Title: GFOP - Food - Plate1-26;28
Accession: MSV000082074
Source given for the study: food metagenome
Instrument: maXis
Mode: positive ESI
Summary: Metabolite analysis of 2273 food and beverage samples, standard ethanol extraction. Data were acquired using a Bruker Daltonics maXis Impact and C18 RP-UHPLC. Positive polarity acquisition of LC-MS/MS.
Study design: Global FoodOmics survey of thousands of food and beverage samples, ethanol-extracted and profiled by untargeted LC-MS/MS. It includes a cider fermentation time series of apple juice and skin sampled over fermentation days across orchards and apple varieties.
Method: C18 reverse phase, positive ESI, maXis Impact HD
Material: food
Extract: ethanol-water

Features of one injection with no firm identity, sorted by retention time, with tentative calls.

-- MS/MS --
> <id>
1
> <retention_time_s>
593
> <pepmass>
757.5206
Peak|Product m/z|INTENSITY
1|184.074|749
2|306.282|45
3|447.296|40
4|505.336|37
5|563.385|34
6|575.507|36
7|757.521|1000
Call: Best ion formula, uncertain: C41H75NO9P+. What was isolated is the M+1 isotope of that ion. (p = 0.56)

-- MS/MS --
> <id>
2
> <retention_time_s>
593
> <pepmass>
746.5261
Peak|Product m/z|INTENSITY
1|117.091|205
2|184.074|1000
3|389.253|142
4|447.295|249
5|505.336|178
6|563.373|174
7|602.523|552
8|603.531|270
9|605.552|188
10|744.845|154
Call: No confident match or formula.

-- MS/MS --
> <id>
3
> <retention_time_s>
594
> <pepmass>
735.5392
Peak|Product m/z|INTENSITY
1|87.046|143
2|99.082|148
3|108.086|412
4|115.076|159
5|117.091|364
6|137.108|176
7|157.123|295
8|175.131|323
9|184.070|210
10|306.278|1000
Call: Fragments with one fitting formula: 157.123 C9H17O2+, 137.108 C8H13N2+, 115.076 C6H11O2+.

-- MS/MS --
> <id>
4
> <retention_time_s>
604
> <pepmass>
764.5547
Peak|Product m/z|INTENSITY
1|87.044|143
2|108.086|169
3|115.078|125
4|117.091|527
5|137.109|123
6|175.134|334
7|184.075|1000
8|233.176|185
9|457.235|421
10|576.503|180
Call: Fragments with one fitting formula: 117.091 C6H13O2+, 87.044 C4H7O2+.

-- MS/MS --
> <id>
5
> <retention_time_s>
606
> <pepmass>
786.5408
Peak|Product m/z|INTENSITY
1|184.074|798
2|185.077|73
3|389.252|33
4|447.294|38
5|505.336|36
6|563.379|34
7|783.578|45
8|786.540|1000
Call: Best ion formula, uncertain: C44H78NNaO7P+. This ion alone may not settle the call. (p = 0.62)

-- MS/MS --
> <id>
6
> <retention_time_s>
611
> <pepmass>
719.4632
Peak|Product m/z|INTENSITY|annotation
1|120.967|214|
2|263.237|149|C18H31O+
3|575.505|1000|
4|576.509|440|
5|577.512|166|
6|599.505|449|C37H68NaO4+
7|600.506|192|
8|621.486|606|C39H66NaO4+
9|622.490|237|
10|719.463|347|precursor
Call: Best ion formula, uncertain: C39H69NaO8P+. (p = 0.64)

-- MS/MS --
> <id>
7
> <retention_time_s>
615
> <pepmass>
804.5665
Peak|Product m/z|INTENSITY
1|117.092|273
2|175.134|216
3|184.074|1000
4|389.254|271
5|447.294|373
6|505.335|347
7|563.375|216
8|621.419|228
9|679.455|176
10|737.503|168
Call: Fragments with one fitting formula: 117.092 C6H13O2+.

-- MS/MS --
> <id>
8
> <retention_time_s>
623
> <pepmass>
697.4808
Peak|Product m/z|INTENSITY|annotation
1|81.071|72|
2|175.146|64|
3|263.236|179|
4|309.282|74|
5|319.264|58|C21H35O2+
6|337.274|157|C21H37O3+
7|599.504|1000|C39H67O4+
8|600.508|406|
9|601.510|126|
10|695.967|105|
Call: Tentatively the lipid PA 36:4 (C39H69O8P, [M+H]+). This scan alone may not settle the call. (p = 0.54)

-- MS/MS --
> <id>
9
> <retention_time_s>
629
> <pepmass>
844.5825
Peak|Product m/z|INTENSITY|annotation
1|184.073|50|
2|186.126|28|C11H17NNa+
3|389.253|32|
4|447.295|35|
5|505.336|35|
6|563.377|38|C32H54NO5P+•
7|621.422|35|
8|679.462|33|C38H66NO7P+•
9|737.502|25|C41H72NO8P+•
10|844.583|1000|precursor
Call: Best ion formula, uncertain: C47H84NNaO8P+. This ion alone may not settle the call. (p = 0.65)

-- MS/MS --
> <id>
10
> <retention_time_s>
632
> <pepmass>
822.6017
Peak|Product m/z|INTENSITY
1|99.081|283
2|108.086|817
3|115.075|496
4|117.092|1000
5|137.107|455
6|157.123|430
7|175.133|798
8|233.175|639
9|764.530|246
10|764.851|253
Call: Composition C47H85NO8P+; not identified further. This scan alone may not settle the call.

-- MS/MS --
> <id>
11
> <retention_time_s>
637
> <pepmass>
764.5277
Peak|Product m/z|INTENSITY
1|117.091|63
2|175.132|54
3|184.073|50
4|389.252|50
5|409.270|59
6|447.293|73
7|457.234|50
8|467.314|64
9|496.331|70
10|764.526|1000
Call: Best ion formula, uncertain: C43H75NO8P+. This scan alone may not settle the call.

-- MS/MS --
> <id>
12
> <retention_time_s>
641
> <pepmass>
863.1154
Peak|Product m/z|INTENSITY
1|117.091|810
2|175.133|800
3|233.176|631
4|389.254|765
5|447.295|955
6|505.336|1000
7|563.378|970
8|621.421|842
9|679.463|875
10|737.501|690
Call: Not annotated.

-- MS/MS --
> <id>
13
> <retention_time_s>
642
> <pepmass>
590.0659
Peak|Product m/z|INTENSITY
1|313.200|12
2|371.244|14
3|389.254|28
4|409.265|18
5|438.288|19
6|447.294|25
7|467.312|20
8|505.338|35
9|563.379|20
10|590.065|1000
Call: Likely inorganic or metal-containing ion. This scan alone may not settle the call. (p = 0.75)

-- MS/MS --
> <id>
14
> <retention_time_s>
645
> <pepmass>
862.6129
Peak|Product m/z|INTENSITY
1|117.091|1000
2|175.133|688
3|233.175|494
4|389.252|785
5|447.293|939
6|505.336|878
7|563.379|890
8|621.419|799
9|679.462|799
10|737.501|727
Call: Fragments with one fitting formula: 117.091 C6H13O2+.

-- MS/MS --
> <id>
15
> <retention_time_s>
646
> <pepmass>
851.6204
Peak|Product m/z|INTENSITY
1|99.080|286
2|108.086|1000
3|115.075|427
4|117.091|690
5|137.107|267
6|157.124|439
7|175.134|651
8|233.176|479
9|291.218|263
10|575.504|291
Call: Fragments with one fitting formula: 137.107 C8H13N2+, 117.091 C6H13O2+.

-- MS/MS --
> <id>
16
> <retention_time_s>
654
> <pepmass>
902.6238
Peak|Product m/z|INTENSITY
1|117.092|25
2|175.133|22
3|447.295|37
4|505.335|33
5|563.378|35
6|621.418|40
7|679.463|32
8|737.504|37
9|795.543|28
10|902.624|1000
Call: Fragments with one fitting formula: 117.092 C6H13O2+.

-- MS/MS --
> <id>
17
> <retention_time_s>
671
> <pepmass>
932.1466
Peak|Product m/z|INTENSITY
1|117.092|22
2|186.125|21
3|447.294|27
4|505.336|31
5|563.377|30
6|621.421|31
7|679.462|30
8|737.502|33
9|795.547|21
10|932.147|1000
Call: Fragments with one fitting formula: 117.092 C6H13O2+.

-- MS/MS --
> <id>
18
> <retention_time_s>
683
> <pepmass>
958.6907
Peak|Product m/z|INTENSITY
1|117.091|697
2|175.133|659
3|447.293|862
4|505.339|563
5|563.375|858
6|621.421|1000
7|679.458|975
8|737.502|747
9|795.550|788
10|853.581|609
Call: Fragments with one fitting formula: 117.091 C6H13O2+.

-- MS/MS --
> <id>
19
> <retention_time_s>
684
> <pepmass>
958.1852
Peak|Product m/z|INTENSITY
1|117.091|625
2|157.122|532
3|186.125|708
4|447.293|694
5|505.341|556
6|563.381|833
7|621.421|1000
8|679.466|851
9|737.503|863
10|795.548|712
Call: Fragments with one fitting formula: 117.091 C6H13O2+.

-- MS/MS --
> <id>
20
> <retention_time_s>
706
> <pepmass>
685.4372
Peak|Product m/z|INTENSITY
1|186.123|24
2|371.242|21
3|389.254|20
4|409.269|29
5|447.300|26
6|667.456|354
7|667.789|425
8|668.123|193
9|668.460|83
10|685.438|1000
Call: Best ion formula, uncertain: C42H63NaO4P+. This ion alone may not settle the call.

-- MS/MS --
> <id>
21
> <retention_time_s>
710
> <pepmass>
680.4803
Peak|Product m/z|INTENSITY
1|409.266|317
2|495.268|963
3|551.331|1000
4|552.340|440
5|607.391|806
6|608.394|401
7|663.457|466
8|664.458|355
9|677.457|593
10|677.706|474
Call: Best ion formula, uncertain: C42H67NO4P+. This scan alone may not settle the call.

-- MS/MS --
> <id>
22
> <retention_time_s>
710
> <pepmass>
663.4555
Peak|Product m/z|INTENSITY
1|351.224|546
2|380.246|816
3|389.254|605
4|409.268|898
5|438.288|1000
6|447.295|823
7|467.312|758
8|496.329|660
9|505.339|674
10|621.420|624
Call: Composition C42H64O4P+; not identified further. This scan alone may not settle the call.

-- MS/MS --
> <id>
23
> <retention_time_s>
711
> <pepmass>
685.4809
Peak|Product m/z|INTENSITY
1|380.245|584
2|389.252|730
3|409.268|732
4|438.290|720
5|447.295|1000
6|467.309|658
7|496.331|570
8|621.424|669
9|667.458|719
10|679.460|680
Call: No confident match or formula.

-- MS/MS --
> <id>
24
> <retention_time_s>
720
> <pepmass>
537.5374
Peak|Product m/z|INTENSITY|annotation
1|281.296|131|C18H37N2+
2|282.280|1000|C18H36NO+
3|283.284|222|
4|299.306|223|C18H39N2O+
5|300.308|69|
Call: [M+H]+ of C34H68N2O2; a weak lead is N-[2-(hexadecanoylamino)ethyl]hexadecanamide, CCCCCCCCCCCCCCCC(=O)NCCNC(=O)CCCCCCCCCCCCCCC or something close to it. Likely class: Fatty Acyls. (p = 0.68).
Structure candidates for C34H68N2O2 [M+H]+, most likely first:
  N-[2-(hexadecanoylamino)ethyl]hexadecanamide, CCCCCCCCCCCCCCCC(=O)NCCNC(=O)CCCCCCCCCCCCCCC: 68%
  not listed: 32%

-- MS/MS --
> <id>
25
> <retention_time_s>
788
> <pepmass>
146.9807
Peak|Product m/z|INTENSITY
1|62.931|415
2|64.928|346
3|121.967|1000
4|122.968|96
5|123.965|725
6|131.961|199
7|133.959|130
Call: Likely inorganic or metal-containing ion. (p = 0.80)

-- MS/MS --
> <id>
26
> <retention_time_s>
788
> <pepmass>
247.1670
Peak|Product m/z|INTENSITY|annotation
1|107.061|57|C6H7N2+
2|124.087|1000|C6H10N3+
3|148.087|271|C8H10N3+
4|165.114|102|C8H13N4+
Call: Best ion formula, uncertain: C12H19N6+. (p = 0.74)

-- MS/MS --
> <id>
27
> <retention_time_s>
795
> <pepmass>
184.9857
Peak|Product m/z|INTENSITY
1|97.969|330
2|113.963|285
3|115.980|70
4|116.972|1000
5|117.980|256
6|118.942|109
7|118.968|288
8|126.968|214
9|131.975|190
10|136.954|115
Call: Likely inorganic or metal-containing ion. (p = 0.80)
